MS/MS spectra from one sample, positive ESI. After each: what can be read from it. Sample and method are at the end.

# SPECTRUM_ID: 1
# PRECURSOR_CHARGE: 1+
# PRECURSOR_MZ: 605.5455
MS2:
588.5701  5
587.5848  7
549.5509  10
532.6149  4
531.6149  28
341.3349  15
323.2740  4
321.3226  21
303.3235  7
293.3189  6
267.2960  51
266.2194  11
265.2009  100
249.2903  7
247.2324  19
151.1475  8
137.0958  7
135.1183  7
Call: Assigned ions: 151.1475 C11H19+, 137.0958 C9H13O+. Ion formula probably C39H73O4+. Retention 4728 s.

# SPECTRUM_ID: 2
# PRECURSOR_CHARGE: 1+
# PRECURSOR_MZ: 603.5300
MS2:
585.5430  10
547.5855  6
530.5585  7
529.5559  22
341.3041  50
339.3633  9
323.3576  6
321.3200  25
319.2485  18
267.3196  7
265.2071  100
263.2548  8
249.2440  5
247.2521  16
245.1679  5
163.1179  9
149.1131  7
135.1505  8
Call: Ion formula probably C39H71O4+. Retention 4730 s.

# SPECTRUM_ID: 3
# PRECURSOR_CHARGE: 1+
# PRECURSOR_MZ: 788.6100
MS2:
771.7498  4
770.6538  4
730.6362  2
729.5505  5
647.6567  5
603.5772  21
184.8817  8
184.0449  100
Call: Ion formula probably C44H87NO8P+. This scan alone may not settle the call. Retention 4731 s.

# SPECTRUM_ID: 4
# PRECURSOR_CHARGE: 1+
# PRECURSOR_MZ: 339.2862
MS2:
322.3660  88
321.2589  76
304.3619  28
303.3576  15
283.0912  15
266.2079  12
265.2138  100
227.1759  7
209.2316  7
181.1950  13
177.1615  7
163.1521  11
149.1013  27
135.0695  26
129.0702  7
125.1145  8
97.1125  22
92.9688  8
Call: Fragment formulas: 265.2138 C17H29O2+, 177.1615 C13H21+. Ion formula probably C21H39O3+. Much of the strong signal is not assigned to this ion. Retention 4739 s.

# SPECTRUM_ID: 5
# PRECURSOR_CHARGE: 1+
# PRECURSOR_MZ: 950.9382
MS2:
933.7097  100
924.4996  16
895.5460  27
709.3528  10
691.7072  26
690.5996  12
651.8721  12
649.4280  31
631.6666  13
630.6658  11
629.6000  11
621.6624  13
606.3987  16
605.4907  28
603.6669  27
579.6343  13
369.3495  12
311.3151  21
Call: Ion formula probably C61H124NO5+. This scan alone may not settle the call. Much of the strong signal is not assigned to this ion. Retention 4740 s.

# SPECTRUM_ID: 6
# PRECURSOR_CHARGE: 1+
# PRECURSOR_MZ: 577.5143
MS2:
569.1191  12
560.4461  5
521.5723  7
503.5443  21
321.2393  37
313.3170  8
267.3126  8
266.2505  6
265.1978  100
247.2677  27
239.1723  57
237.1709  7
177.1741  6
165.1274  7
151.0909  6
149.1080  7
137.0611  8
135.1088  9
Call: Composition C37H69O4+; not identified further. This scan alone may not settle the call. Retention 4757 s.

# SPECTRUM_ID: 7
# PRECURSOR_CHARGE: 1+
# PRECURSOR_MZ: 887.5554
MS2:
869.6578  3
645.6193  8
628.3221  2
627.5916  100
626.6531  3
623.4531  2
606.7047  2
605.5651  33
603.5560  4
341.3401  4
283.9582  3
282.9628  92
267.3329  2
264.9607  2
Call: C45H85NaO13P+; most likely C45H85O13P as [M+Na]+. No structure assigned. Likely class: Glycerophospholipids. This scan alone may not settle the call. Retention 4768 s.

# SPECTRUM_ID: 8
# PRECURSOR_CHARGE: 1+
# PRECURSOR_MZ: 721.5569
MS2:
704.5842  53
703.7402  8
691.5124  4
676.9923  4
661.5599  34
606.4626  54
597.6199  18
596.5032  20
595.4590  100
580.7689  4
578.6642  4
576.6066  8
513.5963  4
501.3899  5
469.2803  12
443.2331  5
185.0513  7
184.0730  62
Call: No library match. Tentative formulas, best first: C42H78N2O5P+, score 0.09. Retention 4769 s.

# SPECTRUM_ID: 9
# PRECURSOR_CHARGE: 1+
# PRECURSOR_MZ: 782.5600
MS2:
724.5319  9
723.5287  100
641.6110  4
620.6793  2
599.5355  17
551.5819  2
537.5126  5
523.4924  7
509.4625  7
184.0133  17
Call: Ion formula probably C44H81NO8P+. This scan alone may not settle the call. Retention 4773 s.

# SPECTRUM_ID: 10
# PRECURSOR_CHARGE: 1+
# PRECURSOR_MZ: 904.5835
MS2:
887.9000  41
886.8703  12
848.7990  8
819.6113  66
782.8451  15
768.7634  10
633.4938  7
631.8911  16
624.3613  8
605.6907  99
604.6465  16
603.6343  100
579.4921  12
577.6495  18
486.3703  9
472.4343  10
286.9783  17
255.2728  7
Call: Assigned ions: 633.4938 C39H70O4P+, 579.4921 C36H67O5+, 486.3703 C34H48NO+, 472.4343 C28H58NO4+, 286.9783 C6H8O11P+. Ion formula probably C47H87NO13P+. Retention 4783 s.

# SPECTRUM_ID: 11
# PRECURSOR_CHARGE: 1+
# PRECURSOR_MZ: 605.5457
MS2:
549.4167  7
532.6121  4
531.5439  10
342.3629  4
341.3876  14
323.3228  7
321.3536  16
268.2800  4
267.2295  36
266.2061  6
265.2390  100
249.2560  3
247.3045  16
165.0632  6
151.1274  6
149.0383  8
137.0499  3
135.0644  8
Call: Main product ions: 531.5439 C37H71O+, 267.2295 C17H31O2+, 135.0644 C5H11O4+. Ion formula probably C39H73O4+. Retention 4793 s.

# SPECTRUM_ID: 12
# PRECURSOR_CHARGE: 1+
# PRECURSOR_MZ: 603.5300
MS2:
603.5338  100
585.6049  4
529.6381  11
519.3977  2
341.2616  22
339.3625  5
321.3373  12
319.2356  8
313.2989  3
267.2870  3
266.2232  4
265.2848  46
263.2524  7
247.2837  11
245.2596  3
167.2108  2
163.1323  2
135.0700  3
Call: Composition C39H71O4+; not identified further. This scan alone may not settle the call. Much of the strong signal is not assigned to this ion. Retention 4794 s.

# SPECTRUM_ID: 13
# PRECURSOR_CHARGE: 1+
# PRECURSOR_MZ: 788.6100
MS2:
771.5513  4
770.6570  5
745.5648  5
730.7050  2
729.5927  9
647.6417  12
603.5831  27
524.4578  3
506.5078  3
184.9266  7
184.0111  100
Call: Tentatively the lipid PC 36:1 (C44H86NO8P, [M+H]+). This scan alone may not settle the call. Retention 4796 s.

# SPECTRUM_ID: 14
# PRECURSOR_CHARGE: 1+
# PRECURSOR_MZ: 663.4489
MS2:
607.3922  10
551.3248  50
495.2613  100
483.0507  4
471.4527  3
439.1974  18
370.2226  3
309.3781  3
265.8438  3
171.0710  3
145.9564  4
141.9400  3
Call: Fragments: 551.3248 C34H48O4P+, 495.2613 C30H40O4P+. Likely Tris(2,4-di-tert-butylphenyl)phosphate, CC(C)(C)c1ccc(OP(=O)(Oc2ccc(C(C)(C)C)cc2C(C)(C)C)Oc2ccc(C(C)(C)C)cc2C(C)(C)C)c(C(C)(C)C)c1 or a close isomer (C42H63O4P, [M+H]+). Likely class: Organic phosphoric acids and derivatives. Retention 4812 s.
Chance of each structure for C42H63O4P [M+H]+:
Tris(2,4-di-tert-butylphenyl)phosphate, CC(C)(C)c1ccc(OP(=O)(Oc2ccc(C(C)(C)C)cc2C(C)(C)C)Oc2ccc(C(C)(C)C)cc2C(C)(C)C)c(C(C)(C)C)c1 0.43
tris(3,5-ditert-butylphenyl) phosphate, CC(C)(C)c1cc(OP(=O)(Oc2cc(C(C)(C)C)cc(C(C)(C)C)c2)Oc2cc(C(C)(C)C)cc(C(C)(C)C)c2)cc(C(C)(C)C)c1 0.04
none of these 0.53

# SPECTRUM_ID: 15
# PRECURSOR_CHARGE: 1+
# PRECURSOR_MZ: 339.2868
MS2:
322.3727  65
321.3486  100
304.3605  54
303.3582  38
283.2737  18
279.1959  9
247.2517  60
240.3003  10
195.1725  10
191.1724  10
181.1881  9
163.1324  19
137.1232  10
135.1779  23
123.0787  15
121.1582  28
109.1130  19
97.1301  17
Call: Composition C21H39O3+; not identified further. This scan alone may not settle the call. Much of the strong signal is not assigned to this ion. Retention 4815 s.

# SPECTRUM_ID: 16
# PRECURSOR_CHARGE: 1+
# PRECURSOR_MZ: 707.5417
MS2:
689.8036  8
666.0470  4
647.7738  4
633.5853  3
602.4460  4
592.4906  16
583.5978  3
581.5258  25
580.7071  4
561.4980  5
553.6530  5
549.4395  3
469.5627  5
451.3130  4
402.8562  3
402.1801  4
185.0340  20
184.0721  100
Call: Tentatively the lipid SM 36:4;O2 (C41H77N2O6P, [M+H-H2O]+). Retention 4816 s.

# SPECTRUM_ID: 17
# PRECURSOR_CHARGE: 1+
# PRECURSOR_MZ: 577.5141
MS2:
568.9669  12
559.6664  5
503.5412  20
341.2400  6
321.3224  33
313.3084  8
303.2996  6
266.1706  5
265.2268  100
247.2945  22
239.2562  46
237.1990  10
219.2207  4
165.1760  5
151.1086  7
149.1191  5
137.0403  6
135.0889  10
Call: Composition C37H69O4+; not identified further. This scan alone may not settle the call. Retention 4822 s.

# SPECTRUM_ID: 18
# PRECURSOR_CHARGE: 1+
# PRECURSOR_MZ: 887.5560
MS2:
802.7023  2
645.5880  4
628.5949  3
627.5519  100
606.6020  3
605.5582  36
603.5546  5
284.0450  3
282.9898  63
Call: Ion formula probably C47H84O13P+. Another ion of the same compound would help confirm this. Retention 4833 s.

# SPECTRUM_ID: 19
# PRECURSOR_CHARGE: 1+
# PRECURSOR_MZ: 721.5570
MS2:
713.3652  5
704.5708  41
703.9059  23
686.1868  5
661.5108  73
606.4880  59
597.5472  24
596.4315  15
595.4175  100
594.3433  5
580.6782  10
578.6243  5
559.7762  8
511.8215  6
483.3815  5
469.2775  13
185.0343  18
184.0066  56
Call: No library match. Tentative formulas, best first: C42H78N2O5P+, score 0.08. Retention 4835 s.

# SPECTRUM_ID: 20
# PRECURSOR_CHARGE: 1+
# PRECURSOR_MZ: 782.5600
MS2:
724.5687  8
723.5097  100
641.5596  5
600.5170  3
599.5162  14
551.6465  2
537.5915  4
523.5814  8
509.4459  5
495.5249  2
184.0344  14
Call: Ion formula probably C44H81NO8P+. This scan alone may not settle the call. Much of the strong signal is not assigned to this ion. Retention 4838 s.

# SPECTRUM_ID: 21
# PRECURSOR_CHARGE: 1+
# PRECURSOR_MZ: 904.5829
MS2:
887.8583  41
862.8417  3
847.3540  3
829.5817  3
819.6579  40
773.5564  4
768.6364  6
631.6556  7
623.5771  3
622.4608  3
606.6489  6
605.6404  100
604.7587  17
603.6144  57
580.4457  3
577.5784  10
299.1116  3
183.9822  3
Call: Ion formula probably C47H87NO13P+. This scan alone may not settle the call. Retention 4847 s.

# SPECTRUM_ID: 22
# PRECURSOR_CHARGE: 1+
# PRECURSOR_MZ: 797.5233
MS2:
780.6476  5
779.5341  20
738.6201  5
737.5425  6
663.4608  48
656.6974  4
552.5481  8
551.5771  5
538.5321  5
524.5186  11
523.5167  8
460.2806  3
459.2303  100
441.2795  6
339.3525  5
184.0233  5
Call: Ion formula probably C42H79NaO10P+. This scan alone may not settle the call. Retention 4852 s.

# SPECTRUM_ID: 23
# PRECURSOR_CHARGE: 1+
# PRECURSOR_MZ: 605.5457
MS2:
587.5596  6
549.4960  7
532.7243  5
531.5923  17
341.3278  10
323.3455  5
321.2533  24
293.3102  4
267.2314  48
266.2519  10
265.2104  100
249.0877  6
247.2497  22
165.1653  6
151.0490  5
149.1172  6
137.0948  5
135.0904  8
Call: Composition C39H73O4+; not identified further. This scan alone may not settle the call. Retention 4858 s.

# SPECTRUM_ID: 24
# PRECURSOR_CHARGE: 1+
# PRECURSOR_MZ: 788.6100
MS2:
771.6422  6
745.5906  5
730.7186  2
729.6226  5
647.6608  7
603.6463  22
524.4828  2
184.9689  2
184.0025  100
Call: Ion formula probably C44H87NO8P+. This scan alone may not settle the call. Retention 4861 s.

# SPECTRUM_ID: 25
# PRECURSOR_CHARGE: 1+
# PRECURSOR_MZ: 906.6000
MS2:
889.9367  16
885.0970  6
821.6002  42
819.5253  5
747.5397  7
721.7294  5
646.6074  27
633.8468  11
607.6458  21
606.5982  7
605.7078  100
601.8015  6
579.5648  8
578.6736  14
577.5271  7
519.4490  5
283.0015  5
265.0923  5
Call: Ion formula probably C47H89NO13P+. Another ion of the same compound would help confirm this. Retention 4870 s.

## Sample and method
Species: Homo sapiens
Acquired on: LTQ Orbitrap Velos
Preparation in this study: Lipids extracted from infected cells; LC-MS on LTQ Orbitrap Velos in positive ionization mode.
Sample metadata: time: 0 h post-infection; method: lipidomics, positive ionization, LTQ Orbitrap Velos; strain: 2B4; treatment: mock infection; material: cells; dose: MOI 5
Title: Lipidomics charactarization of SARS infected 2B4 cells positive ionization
